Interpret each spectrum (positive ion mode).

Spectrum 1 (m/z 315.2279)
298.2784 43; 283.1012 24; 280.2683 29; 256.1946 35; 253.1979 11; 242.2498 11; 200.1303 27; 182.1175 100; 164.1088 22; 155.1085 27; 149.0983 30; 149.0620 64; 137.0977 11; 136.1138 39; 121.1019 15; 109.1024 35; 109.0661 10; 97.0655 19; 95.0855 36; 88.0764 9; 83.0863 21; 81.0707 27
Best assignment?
Ion formula C16H31N2O4+; adduct and structure open. tR 5.0 min.

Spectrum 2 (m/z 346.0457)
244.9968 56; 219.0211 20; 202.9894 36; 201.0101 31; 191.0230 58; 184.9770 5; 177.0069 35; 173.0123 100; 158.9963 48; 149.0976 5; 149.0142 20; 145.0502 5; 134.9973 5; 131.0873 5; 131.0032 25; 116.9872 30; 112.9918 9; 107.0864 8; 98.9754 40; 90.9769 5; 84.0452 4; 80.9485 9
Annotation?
Likely metal adduct ion. tR 3.4 min.

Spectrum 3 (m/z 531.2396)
531.2398 28 = precursor; 515.3081 4; 348.3883 4; 205.1460 14; 149.1342 4; 147.1021 31 = C7H15O3+; 140.0693 6; 133.0867 4 = C6H13O3+; 130.9830 3; 130.0764 3; 117.0921 4; 109.1021 4; 107.0714 4; 103.0763 4; 103.0397 13 = C4H7O3+; 95.0863 3; 90.0638 5; 89.0597 100 = C4H9O2+; 87.0449 4 = C4H7O2+
What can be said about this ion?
C23H40NaO12+; most likely C23H40O12 as [M+Na]+. No structure assigned. Another ion of the same compound would help confirm this. tR 3.6 min.

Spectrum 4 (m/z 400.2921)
383.1484 23; 330.1164 12; 315.0896 8; 231.0539 12; 191.1306 14 = C12H17NO+•; 191.0736 11; 167.0729 14; 163.0779 13; 159.0293 21 = C6H7O5+; 145.0516 39; 133.0861 100 = C6H13O3+; 127.0390 77 = C6H7O3+; 119.0867 8; 119.0508 10; 109.0286 30 = C6H5O2+; 105.0195 49; 99.0452 12; 97.0285 57 = C5H5O2+; 89.0598 55 = C4H9O2+; 87.0087 22; 85.0286 61 = C4H5O2+; 81.0344 14 = C5H5O+
Identity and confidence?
C18H42NO8+; most likely C18H38O8 as [M+NH4]+. No structure assigned. Class: Organooxygen compounds. A better scan would help confirm this. tR 2.8 min.
Structure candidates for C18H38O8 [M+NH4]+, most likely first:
- CC(O)COC(C)COC(C)COC(C)COCCOCCOCCO (in silico) 0.06
- CC(CO)OCC(C)OCC(C)OCC(C)OCCOCCOCCO (in silico) 0.05
- none of these 0.89

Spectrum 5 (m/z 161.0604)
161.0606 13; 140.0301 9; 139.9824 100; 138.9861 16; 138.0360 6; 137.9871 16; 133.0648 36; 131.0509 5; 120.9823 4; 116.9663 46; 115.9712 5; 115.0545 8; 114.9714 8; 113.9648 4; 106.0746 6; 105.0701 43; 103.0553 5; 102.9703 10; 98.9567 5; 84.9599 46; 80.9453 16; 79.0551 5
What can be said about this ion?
Ion formula C10H9O2+; adduct and structure open. Possibly formed in the source. Some main peaks are unassigned, so the spectrum may be mixed. tR 3.0 min.

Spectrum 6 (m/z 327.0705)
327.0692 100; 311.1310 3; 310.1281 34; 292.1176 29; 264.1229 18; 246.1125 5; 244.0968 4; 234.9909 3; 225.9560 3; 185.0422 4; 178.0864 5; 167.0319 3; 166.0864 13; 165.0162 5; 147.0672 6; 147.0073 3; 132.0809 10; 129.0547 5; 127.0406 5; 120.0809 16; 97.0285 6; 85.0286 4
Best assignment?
Low-mass fragments fit 129.0547 C6H9O3+, 120.0809 C8H10N+, 97.0285 C5H5O2+, 85.0286 C4H5O2+. tR 0.5 min.

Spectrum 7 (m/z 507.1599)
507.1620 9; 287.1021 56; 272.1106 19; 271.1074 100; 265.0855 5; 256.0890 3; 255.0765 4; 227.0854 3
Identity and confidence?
Tentative formulas, best first: C23H27N2O11+ (86% of fragment height). tR 2.2 min.

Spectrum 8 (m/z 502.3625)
447.3542 5; 235.1553 7 = C11H23O5+; 203.1819 9; 177.1124 46 = C8H17O4+; 147.1182 4; 140.0699 12; 133.0863 32 = C6H13O3+; 131.0711 4 = C6H11O3+; 119.0868 4; 117.0915 3; 90.0638 4; 89.0599 100 = C4H9O2+; 87.0448 5 = C4H7O2+; 85.0292 6 = C4H5O2+
Identity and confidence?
C23H52NO10+; most likely C23H48O10 as [M+NH4]+. No structure assigned. Class: Organooxygen compounds. tR 3.2 min.
Structure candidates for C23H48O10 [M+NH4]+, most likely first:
- CC(CO)OCC(C)OCC(C)OCC(C)OCC(C)OCCOCCOCCOCCO (in silico) 0.09
- CC(O)COC(C)COC(C)COC(C)COC(C)COCCOCCOCCOCCO (in silico) 0.08
- none of these 0.83

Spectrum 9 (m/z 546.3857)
447.3522 3; 384.1547 4; 383.1476 19; 221.1403 5; 177.1126 18 = C8H17O4+; 169.0486 3; 167.0720 4; 166.0500 19 = C8H8NO3+; 148.0491 4; 147.0443 54 = C9H7O2+; 140.0696 9; 134.0909 11; 133.0861 100 = C6H13O3+; 131.0717 4; 127.0396 4; 119.0500 4; 89.0599 88 = C4H9O2+; 87.0450 10 = C4H7O2+
Identity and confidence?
C25H56NO11+; most likely C25H52O11 as [M+NH4]+. No structure assigned. Class: Organooxygen compounds. tR 3.2 min.
Structure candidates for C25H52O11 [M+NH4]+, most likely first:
- CC(CO)OCC(C)OCC(C)OCC(C)OCC(C)OCCOCCOCCOCCOCCO (in silico) 0.11
- CC(O)COC(C)COC(C)COC(C)COC(C)COCCOCCOCCOCCOCCO (in silico) 0.05
- none of these 0.84

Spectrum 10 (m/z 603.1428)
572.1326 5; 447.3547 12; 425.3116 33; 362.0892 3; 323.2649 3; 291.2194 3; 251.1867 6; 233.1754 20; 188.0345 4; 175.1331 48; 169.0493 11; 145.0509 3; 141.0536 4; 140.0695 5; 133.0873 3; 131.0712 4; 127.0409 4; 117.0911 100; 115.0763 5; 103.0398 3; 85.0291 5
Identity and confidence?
Low-mass fragments fit 117.0911 C6H13O2+, 85.0291 C4H5O2+. tR 3.0 min.

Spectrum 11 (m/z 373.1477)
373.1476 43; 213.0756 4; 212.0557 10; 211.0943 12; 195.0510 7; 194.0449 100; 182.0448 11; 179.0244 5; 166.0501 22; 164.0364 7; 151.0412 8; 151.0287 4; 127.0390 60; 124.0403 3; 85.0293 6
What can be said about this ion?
Losses from the precursor: C6H10O5 to 211.0943. Low-mass fragments fit 85.0293 C4H5O2+. tR 1.1 min.

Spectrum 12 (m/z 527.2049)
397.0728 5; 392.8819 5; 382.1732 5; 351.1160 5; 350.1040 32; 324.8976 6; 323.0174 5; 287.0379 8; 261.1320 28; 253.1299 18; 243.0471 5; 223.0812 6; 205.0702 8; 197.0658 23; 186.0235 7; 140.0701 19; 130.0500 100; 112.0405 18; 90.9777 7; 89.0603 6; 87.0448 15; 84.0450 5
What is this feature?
Low-mass fragments fit 130.0500 C5H8NO3+, 89.0603 C4H9O2+, 87.0448 C4H7O2+, 84.0450 C4H6NO+. tR 4.6 min.

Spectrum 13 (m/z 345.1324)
345.1335 19 = precursor; 315.1212 4; 314.1111 35; 313.1065 100 = C18H17O5+; 313.0724 5; 313.0564 4; 299.0912 6 = C17H15O5+; 298.0882 4; 296.1031 4; 295.0958 15 = C18H15O4+; 285.1117 13 = C17H17O4+; 284.1080 5; 283.0983 3; 270.0926 4; 267.1019 7 = C17H15O3+; 254.0937 4; 253.0898 10; 225.0947 7; 210.0706 4; 192.0761 3; 191.0703 22 = C11H11O3+; 131.0493 19 = C9H7O+
What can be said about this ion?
Ion formula C19H21O6+; adduct and structure open. A better scan would help confirm this. tR 4.9 min.

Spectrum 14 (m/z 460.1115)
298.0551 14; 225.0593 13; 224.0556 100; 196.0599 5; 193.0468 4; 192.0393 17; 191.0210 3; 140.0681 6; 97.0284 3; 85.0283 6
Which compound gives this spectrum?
Tentative formulas, best first: C22H19N3NaO7+ (96% of fragment height). Low-mass fragments fit 85.0283 C4H5O2+. tR 1.8 min.

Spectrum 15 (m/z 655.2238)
493.2826 6; 266.0926 4; 265.0860 14 = C17H13O3+; 213.1153 5; 195.1015 12 = C11H15O3+; 167.0702 11 = C9H11O3+; 163.0753 13 = C10H11O2+; 155.1179 6; 147.0443 12 = C9H7O2+; 122.0317 9; 121.0284 100 = C7H5O2+; 107.0491 6 = C7H7O+
Which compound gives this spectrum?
Ion formula probably C30H39O16+. tR 1.7 min.

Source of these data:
Sample origin: Zea mays
Mass spectrometer: Q-Exactive
Preparation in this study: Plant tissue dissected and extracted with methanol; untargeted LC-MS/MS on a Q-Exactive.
Material: corn plant tissue
Treatment: untreated control
Extract: methanol
Study: Corn-Bacillus Interaction V
